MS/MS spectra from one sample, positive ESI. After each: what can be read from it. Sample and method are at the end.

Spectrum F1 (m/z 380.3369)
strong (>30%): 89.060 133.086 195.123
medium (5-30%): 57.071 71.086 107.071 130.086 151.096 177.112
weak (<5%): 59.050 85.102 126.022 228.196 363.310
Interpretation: [M+NH4]+ of C20H42O5; a weak lead is 3,6,9,12-Tetraoxatetracosan-1-ol, CCCCCCCCCCCCOCCOCCOCCOCCO or something close to it. Class: Organooxygen compounds. Observed at 10.7 min.
Peak assignments: 195.123 = C8H19O5+ | 151.096 = C6H15O4+ | 107.071 = C4H11O3+ | 71.086 = C5H11+ | 57.071 = C4H9+
Candidates for C20H42O5 [M+NH4]+, with the chance of each: 3,6,9,12-Tetraoxatetracosan-1-ol, CCCCCCCCCCCCOCCOCCOCCOCCO (68%) | 2-[2-[2-(2-dodecan-2-yloxyethoxy)ethoxy]ethoxy]ethanol, CCCCCCCCCCC(C)OCCOCCOCCOCCO (9%) | 2-[2-[2-(2-dodecan-3-yloxyethoxy)ethoxy]ethoxy]ethanol, CCCCCCCCCC(CC)OCCOCCOCCOCCO (6%) | other (17%)

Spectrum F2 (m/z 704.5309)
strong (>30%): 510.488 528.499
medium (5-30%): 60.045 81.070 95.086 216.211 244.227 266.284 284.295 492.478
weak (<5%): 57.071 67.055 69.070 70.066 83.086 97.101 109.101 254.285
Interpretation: [M+H]+ of C38H73NO10; a weak lead is Alpha-Galactouronosylceramide II, CCCCCCCCCCCCCCCC(O)C(COC1OC(C(=O)O)C(O)C(O)C1O)NC(=O)C(O)CCCCCCCCCCCC or something close to it. Class: Sphingolipids. Observed at 10.7 min.
Peak assignments: 528.499 = C32H66NO4+ | 510.488 = C32H64NO3+ | 492.478 = C32H62NO2+ | 284.295 = C18H38NO+ | 266.284 = C18H36N+ | 244.227 = C14H30NO2+ | 97.101 = C7H13+ | 95.086 = C7H11+ | 81.070 = C6H9+ | 60.045 = C2H6NO+
Candidates for C38H73NO10 [M+H]+, with the chance of each: Alpha-Galactouronosylceramide II, CCCCCCCCCCCCCCCC(O)C(COC1OC(C(=O)O)C(O)C(O)C1O)NC(=O)C(O)CCCCCCCCCCCC (69%) | other (31%)

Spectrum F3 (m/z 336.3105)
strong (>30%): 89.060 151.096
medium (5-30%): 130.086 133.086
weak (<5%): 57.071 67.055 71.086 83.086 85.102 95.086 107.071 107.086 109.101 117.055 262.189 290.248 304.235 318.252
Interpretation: [M+NH4]+ of C18H38O4; a weak lead is Triethylene Glycol Monododecyl Ether, CCCCCCCCCCCCOCCOCCOCCO or something close to it. Observed at 10.7 min.
Peak assignments: 151.096 = C6H15O4+ | 117.055 = C5H9O3+ | 107.071 = C4H11O3+
Candidates for C18H38O4 [M+NH4]+, with the chance of each: Triethylene Glycol Monododecyl Ether, CCCCCCCCCCCCOCCOCCOCCO (69%) | 2-[2-[2-(10-methylundecoxy)ethoxy]ethoxy]ethanol, CC(C)CCCCCCCCCOCCOCCOCCO (6%) | 2-[2-[2-(3-methylundecoxy)ethoxy]ethoxy]ethanol, CCCCCCCCC(C)CCOCCOCCOCCO (5%) | 2-[2-[2-(9-methylundecoxy)ethoxy]ethoxy]ethanol, CCC(C)CCCCCCCCOCCOCCOCCO (4%) | 2-[2-[2-(5-methylundecoxy)ethoxy]ethoxy]ethanol, CCCCCCC(C)CCCCOCCOCCOCCO (3%) | other (13%)

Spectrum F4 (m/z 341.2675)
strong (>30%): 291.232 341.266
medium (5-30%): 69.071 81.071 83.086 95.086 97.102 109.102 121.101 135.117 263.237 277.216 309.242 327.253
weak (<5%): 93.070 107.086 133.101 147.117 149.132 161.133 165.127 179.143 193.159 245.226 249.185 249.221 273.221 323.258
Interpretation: Ion C20H37O4+, likely [M+H]+ of C20H36O4; structure open. Observed at 10.8 min.
Peak assignments: 341.266 = precursor | 327.253 = C19H35O4+ loss of CH2 | 291.232 = C19H31O2+ loss of CH6O2 | 277.216 = C18H29O2+ loss of C2H8O2 | 263.237 = C18H31O+ loss of C2H6O3 | 245.226 = C18H29+ loss of C2H8O4 | 193.159 = C13H21O+ | 149.132 = C11H17+ | 147.117 = C11H15+ | 135.117 = C10H15+ | 121.101 = C9H13+ | 109.102 = C8H13+ | 107.086 = C8H11+ | 97.102 = C7H13+ | 95.086 = C7H11+ | 93.070 = C7H9+ | 83.086 = C6H11+ | 81.071 = C6H9+ | 69.071 = C5H9+

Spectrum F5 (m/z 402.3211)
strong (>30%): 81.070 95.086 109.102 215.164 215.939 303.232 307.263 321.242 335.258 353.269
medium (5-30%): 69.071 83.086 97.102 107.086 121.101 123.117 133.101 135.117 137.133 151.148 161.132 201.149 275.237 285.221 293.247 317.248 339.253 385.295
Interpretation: Ion C22H44NO5+, likely [M+NH4]+ of C22H40O5; structure open. Observed at 10.8 min.
Peak assignments: 385.295 = C22H41O5+ loss of NH3 | 353.269 = C21H37O4+ loss of CH7NO | 339.253 = C20H35O4+ loss of C2H9NO | 321.242 = C20H33O3+ loss of C2H11NO2 | 317.248 = C21H33O2+ loss of CH11NO3 | 303.232 = C20H31O2+ loss of C2H13NO3 | 293.247 = C19H33O2+ | 285.221 = C20H29O+ | 215.164 = C12H23O3+ | 201.149 = C11H21O3+ | 161.132 = C12H17+ | 151.148 = C11H19+ | 137.133 = C10H17+ | 135.117 = C10H15+ | 133.101 = C10H13+ | 123.117 = C9H15+ | 121.101 = C9H13+ | 109.102 = C8H13+ | 107.086 = C8H11+ | 97.102 = C7H13+ | 95.086 = C7H11+ | 83.086 = C6H11+ | 81.070 = C6H9+ | 69.071 = C5H9+

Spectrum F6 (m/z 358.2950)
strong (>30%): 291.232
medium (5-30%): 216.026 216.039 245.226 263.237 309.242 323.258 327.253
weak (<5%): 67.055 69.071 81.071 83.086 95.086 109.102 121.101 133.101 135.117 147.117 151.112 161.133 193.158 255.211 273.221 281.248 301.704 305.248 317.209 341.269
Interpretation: A weak lead: FA 19:2;O2 methyl ester, C20H36O4, [M+NH4]+. Observed at 10.8 min.
Peak assignments: 341.269 = C20H37O4+ loss of NH3 | 327.253 = C19H35O4+ loss of CH5N | 323.258 = C20H35O3+ loss of H2O + NH3 | 309.242 = C19H33O3+ loss of CH7NO | 291.232 = C19H31O2+ loss of CH9NO2 | 273.221 = C19H29O+ loss of CH11NO3 | 263.237 = C18H31O+ loss of C2H9NO3 | 245.226 = C18H29+

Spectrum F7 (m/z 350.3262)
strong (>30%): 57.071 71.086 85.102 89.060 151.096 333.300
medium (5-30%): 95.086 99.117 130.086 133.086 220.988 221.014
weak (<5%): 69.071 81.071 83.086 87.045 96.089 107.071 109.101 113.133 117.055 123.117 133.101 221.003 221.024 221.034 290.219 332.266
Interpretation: [M+NH4]+ of C19H40O4; a weak lead is 2-[2-(2-tridecoxyethoxy)ethoxy]ethanol, CCCCCCCCCCCCCOCCOCCOCCO or something close to it. Class: Organooxygen compounds. Observed at 10.8 min.
Peak assignments: 333.300 = C19H41O4+ loss of NH3 | 151.096 = C6H15O4+ | 99.117 = C7H15+ | 95.086 = C7H11+ | 85.102 = C6H13+ | 71.086 = C5H11+ | 57.071 = C4H9+
Candidates for C19H40O4 [M+NH4]+, with the chance of each: 2-[2-(2-tridecoxyethoxy)ethoxy]ethanol, CCCCCCCCCCCCCOCCOCCOCCO (57%) | 2-[2-[2-(11-methyldodecoxy)ethoxy]ethoxy]ethanol, CC(C)CCCCCCCCCCOCCOCCOCCO (7%) | other (36%)

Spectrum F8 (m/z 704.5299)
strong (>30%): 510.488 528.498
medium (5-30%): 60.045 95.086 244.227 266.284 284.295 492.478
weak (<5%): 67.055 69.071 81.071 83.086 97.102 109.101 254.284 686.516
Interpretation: [M+H]+ of C38H73NO10; a weak lead is Alpha-Galactouronosylceramide II, CCCCCCCCCCCCCCCC(O)C(COC1OC(C(=O)O)C(O)C(O)C1O)NC(=O)C(O)CCCCCCCCCCCC or something close to it. Class: Sphingolipids. Observed at 10.8 min.
Peak assignments: 528.498 = C32H66NO4+ | 510.488 = C32H64NO3+ | 492.478 = C32H62NO2+ | 284.295 = C18H38NO+ | 266.284 = C18H36N+ | 244.227 = C14H30NO2+ | 95.086 = C7H11+ | 81.071 = C6H9+ | 60.045 = C2H6NO+
Candidates for C38H73NO10 [M+H]+, with the chance of each: Alpha-Galactouronosylceramide II, CCCCCCCCCCCCCCCC(O)C(COC1OC(C(=O)O)C(O)C(O)C1O)NC(=O)C(O)CCCCCCCCCCCC (70%) | other (30%)

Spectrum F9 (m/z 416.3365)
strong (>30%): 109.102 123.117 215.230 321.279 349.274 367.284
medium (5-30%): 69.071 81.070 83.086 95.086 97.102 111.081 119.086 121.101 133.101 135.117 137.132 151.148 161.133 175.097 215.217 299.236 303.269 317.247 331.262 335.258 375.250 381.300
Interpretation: Ion C23H46NO5+, likely [M+NH4]+ of C23H42O5; structure open. Observed at 10.9 min.
Peak assignments: 381.300 = C23H41O4+ loss of H2O + NH3 | 367.284 = C22H39O4+ loss of CH7NO | 349.274 = C22H37O3+ loss of CH9NO2 | 335.258 = C21H35O3+ loss of C2H11NO2 | 321.279 = C21H37O2+ loss of C2H9NO3 | 303.269 = C21H35O+ | 175.097 = C8H15O4+ | 161.133 = C12H17+ | 151.148 = C11H19+ | 137.132 = C10H17+ | 135.117 = C10H15+ | 133.101 = C10H13+ | 123.117 = C9H15+ | 121.101 = C9H13+ | 119.086 = C9H11+ | 111.081 = C7H11O+ | 109.102 = C8H13+ | 97.102 = C7H13+ | 95.086 = C7H11+ | 83.086 = C6H11+ | 81.070 = C6H9+ | 69.071 = C5H9+

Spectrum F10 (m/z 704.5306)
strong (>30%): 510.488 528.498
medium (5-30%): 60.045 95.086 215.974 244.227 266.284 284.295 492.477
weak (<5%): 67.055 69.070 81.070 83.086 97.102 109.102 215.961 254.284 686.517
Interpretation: [M+H]+ of C38H73NO10; a weak lead is Alpha-Galactouronosylceramide II, CCCCCCCCCCCCCCCC(O)C(COC1OC(C(=O)O)C(O)C(O)C1O)NC(=O)C(O)CCCCCCCCCCCC or something close to it. Class: Sphingolipids. Observed at 10.9 min.
Peak assignments: 528.498 = C32H66NO4+ | 510.488 = C32H64NO3+ | 492.477 = C32H62NO2+ | 284.295 = C18H38NO+ | 266.284 = C18H36N+ | 244.227 = C14H30NO2+ | 95.086 = C7H11+ | 81.070 = C6H9+ | 60.045 = C2H6NO+
Candidates for C38H73NO10 [M+H]+, with the chance of each: Alpha-Galactouronosylceramide II, CCCCCCCCCCCCCCCC(O)C(COC1OC(C(=O)O)C(O)C(O)C1O)NC(=O)C(O)CCCCCCCCCCCC (70%) | other (30%)

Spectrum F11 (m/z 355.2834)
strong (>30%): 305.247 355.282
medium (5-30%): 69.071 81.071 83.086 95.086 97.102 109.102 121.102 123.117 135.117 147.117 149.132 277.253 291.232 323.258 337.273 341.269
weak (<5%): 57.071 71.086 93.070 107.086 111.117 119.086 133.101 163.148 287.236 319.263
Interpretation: Neutral losses: CH4O to 323.258. Small ions: 163.148 C12H19+, 149.132 C11H17+, 147.117 C11H15+, 135.117 C10H15+, 133.101 C10H13+, 123.117 C9H15+, 121.102 C9H13+, 119.086 C9H11+, 111.117 C8H15+, 109.102 C8H13+, 107.086 C8H11+, 97.102 C7H13+, 95.086 C7H11+, 93.070 C7H9+, 83.086 C6H11+, 81.071 C6H9+, 71.086 C5H11+. No confident formula. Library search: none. Observed at 10.9 min.

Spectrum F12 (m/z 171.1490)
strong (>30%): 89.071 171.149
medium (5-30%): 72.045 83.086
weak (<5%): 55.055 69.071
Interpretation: Ion C9H19N2O+, likely [M+H]+ of C9H18N2O; structure open. Observed at 10.9 min.
Peak assignments: 171.149 = precursor | 89.071 = C3H9N2O+ loss of C6H10 | 83.086 = C6H11+ loss of C3H8N2O | 72.045 = C3H6NO+ loss of C6H13N
Candidates for C9H18N2O [M+H]+, with the chance of each: 3-Cyclohexyl-1,1-dimethylurea, CN(C)C(=O)NC1CCCCC1 (28%) | other (72%)

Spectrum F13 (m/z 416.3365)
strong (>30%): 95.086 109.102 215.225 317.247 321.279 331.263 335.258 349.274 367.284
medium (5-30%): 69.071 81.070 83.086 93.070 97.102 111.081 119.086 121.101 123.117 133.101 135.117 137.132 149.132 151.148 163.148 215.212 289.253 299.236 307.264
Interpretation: Ion formula probably C23H46NO5+. Observed at 10.9 min.
Peak assignments: 367.284 = C22H39O4+ loss of CH7NO | 349.274 = C22H37O3+ loss of CH9NO2 | 321.279 = C21H37O2+ loss of C2H9NO3 | 317.247 = C21H33O2+ loss of C2H13NO3 | 307.264 = C20H35O2+ | 289.253 = C20H33O+ | 163.148 = C12H19+ | 151.148 = C11H19+ | 149.132 = C11H17+ | 137.132 = C10H17+ | 135.117 = C10H15+ | 133.101 = C10H13+ | 123.117 = C9H15+ | 121.101 = C9H13+ | 119.086 = C9H11+ | 111.081 = C7H11O+ | 109.102 = C8H13+ | 97.102 = C7H13+ | 95.086 = C7H11+ | 93.070 = C7H9+ | 83.086 = C6H11+ | 81.070 = C6H9+ | 69.071 = C5H9+

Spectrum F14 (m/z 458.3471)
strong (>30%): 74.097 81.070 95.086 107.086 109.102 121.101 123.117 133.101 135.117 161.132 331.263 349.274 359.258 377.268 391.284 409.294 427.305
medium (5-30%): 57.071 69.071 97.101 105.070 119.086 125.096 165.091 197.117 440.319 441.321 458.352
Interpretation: Ion formula C25H48NO6+; adduct and structure open. A better scan would help confirm this. Observed at 11.0 min.
Peak assignments: 458.352 = precursor | 409.294 = C24H41O5+ loss of CH7NO | 349.274 = C22H37O3+ | 331.263 = C22H35O2+ | 197.117 = C11H17O3+ | 165.091 = C10H13O2+ | 161.132 = C12H17+ | 135.117 = C10H15+ | 133.101 = C10H13+ | 125.096 = C8H13O+ | 123.117 = C9H15+ | 121.101 = C9H13+ | 119.086 = C9H11+ | 109.102 = C8H13+ | 107.086 = C8H11+ | 105.070 = C8H9+ | 97.101 = C7H13+ | 95.086 = C7H11+ | 81.070 = C6H9+ | 69.071 = C5H9+ | 57.071 = C4H9+

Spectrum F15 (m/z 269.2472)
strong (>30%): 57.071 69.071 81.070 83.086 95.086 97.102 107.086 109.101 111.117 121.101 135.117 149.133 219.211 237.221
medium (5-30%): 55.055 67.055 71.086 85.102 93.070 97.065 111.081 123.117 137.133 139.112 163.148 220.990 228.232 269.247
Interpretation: Ion formula C17H33O2+; adduct and structure open. Class: Fatty Acyls. Observed at 11.0 min.
Peak assignments: 269.247 = precursor | 237.221 = C16H29O+ loss of CH4O | 219.211 = C16H27+ loss of CH6O2 | 139.112 = C9H15O+ | 137.133 = C10H17+ | 135.117 = C10H15+ | 123.117 = C9H15+ | 121.101 = C9H13+ | 111.117 = C8H15+ | 111.081 = C7H11O+ | 109.101 = C8H13+ | 107.086 = C8H11+ | 97.102 = C7H13+ | 97.065 = C6H9O+ | 95.086 = C7H11+ | 93.070 = C7H9+ | 85.102 = C6H13+ | 83.086 = C6H11+ | 81.070 = C6H9+ | 71.086 = C5H11+ | 69.071 = C5H9+ | 67.055 = C5H7+ | 57.071 = C4H9+ | 55.055 = C4H7+

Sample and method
Source given for the study: environmental samples
Extract: PPL solid-phase extraction
Material: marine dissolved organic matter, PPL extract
Method: laboratory 8
Dataset: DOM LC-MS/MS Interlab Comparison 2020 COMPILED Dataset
